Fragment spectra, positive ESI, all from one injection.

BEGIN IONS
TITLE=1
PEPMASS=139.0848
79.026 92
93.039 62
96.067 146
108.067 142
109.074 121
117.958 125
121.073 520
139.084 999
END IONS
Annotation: Mass differences fit H2O to 121.073, CH2O to 109.074. tR 685 s.

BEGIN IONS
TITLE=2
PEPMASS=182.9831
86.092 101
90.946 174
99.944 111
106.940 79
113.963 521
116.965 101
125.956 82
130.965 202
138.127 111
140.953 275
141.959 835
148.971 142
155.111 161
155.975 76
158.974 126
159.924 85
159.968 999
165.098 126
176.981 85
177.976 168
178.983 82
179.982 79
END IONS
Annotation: Reads as inorganic or metal-containing ion. This scan alone may not settle the call. (p = 0.78). tR 688 s.

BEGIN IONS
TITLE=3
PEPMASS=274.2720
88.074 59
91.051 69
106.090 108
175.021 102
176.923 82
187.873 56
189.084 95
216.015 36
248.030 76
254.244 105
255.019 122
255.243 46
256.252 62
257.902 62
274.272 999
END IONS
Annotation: The ion is C16H36NO2+. This scan alone may not settle the call. tR 692 s.

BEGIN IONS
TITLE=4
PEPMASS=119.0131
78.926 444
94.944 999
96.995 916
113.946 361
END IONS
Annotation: Reads as inorganic or metal-containing ion. This scan alone may not settle the call. (p = 0.78). tR 693 s.

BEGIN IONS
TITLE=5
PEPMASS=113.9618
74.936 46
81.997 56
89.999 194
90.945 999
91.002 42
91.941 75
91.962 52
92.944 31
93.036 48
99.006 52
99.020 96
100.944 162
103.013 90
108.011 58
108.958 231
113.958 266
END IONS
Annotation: Reads as inorganic or metal-containing ion. (p = 0.80). tR 693 s.

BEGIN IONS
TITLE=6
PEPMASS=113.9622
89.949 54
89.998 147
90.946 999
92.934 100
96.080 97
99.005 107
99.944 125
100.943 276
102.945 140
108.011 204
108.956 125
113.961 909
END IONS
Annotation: Reads as inorganic or metal-containing ion. (p = 0.80). tR 694 s.

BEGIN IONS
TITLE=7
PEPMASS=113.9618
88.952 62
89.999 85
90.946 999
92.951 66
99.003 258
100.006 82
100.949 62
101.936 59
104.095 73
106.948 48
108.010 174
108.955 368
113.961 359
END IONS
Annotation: Reads as inorganic or metal-containing ion. (p = 0.80). tR 695 s.

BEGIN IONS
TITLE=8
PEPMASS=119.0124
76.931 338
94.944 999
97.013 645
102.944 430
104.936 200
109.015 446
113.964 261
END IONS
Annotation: Reads as inorganic or metal-containing ion. (p = 0.80). tR 700 s.

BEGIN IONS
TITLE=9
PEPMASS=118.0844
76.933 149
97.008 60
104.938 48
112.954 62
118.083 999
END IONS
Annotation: Reads as inorganic or metal-containing ion. This scan alone may not settle the call. (p = 0.77). tR 701 s.

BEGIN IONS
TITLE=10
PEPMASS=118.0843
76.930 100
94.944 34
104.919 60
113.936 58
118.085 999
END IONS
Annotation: Reads as inorganic or metal-containing ion. This scan alone may not settle the call. (p = 0.75). tR 703 s.

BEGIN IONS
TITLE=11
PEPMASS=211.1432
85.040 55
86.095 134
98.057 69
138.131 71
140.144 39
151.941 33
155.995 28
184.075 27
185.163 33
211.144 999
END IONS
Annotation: The ion is C11H19N2O2+. This scan alone may not settle the call. tR 713 s.

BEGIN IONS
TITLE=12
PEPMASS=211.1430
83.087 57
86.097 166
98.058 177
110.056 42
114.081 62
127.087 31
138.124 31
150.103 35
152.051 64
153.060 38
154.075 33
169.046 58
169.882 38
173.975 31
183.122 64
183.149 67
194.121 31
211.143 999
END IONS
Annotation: [M+H]+ of C11H18N2O2; a weak lead is Cyclo(proline-leucine), CC(C)CC1NC(=O)C2CCCN2C1=O or something close to it. Class: Carboxylic acids and derivatives. (p = 0.60). tR 714 s.
Peak formulas, by exact mass: m/z 211.143 precursor; m/z 183.149 C10H19N2O+ (CO lost); m/z 127.087 C6H11N2O+ (C5H8O lost); m/z 98.058 C5H8NO+ (C6H11NO lost); m/z 86.097 C5H12N+ (C6H7NO2 lost); m/z 83.087 C6H11+ (C5H8N2O2 lost)
Chance of each structure for C11H18N2O2 [M+H]+: Cyclo(proline-leucine), CC(C)CC1NC(=O)C2CCCN2C1=O, p=0.39; CCCCC1NC(=O)C2CCCN2C1=O, p=0.09; something else, p=0.52

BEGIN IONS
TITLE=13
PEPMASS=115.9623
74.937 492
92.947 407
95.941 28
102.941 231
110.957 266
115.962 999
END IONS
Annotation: Reads as inorganic or metal-containing ion. This scan alone may not settle the call. (p = 0.75). tR 727 s.

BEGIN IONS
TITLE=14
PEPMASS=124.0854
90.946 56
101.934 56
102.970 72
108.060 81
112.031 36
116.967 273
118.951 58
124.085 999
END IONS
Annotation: Reads as inorganic or metal-containing ion. This scan alone may not settle the call. (p = 0.70). tR 728 s.

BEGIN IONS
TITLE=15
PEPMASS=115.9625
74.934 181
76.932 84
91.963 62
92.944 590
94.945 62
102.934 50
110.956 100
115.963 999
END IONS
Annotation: Reads as inorganic or metal-containing ion. (p = 0.80). tR 733 s.

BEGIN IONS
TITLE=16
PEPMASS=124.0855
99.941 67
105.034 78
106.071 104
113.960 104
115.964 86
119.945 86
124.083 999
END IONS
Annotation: Reads as inorganic or metal-containing ion. This scan alone may not settle the call. (p = 0.73). tR 734 s.

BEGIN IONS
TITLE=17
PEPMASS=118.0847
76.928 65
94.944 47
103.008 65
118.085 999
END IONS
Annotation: Reads as inorganic or metal-containing ion. This scan alone may not settle the call. (p = 0.78). tR 738 s.

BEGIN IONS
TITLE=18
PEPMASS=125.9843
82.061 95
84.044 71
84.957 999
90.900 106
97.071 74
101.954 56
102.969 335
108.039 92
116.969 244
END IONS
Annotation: Probably not a sample metabolite as such: calcium adduct ion, CaC3H4NO2+. (p = 0.89). tR 743 s.

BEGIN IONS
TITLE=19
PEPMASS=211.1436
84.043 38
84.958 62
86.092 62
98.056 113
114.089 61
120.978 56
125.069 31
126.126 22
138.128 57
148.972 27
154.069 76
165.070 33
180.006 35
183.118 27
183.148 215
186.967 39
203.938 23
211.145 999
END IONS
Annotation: [M+H]+ of C11H18N2O2; a weak lead is Cyclo(proline-leucine), CC(C)CC1NC(=O)C2CCCN2C1=O or something close to it. tR 746 s.

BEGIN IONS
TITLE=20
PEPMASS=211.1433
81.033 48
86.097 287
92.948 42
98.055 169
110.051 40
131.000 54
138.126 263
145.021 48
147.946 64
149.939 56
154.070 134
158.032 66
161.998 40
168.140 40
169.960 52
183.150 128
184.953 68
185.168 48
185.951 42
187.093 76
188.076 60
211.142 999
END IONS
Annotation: [M+H]+ of C11H18N2O2; a weak lead is Cyclo(proline-leucine), CC(C)CC1NC(=O)C2CCCN2C1=O or something close to it. tR 746 s.

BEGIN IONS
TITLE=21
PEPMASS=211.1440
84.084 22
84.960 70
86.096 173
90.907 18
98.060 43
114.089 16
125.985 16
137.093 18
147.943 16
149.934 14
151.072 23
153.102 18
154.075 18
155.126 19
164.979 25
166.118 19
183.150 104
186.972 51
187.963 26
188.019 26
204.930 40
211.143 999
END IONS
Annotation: Tentative composition C11H19N2O2+. tR 748 s.

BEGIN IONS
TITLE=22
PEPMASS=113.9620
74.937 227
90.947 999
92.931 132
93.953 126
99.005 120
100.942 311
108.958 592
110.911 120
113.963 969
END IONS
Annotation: Probably not a sample metabolite as such: iron adduct ion, FeC2H4NO+. This scan alone may not settle the call. (p = 0.90). tR 749 s.

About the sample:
Source: Micrococcus luteus
MS platform: maXis 4G
Preparation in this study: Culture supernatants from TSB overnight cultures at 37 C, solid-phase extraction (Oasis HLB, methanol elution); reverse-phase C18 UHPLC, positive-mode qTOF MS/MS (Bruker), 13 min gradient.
Medium: tryptic soy broth
Extract: solid-phase extraction, methanol eluate
Material: culture supernatant
Dataset: AMG Bloom Attack
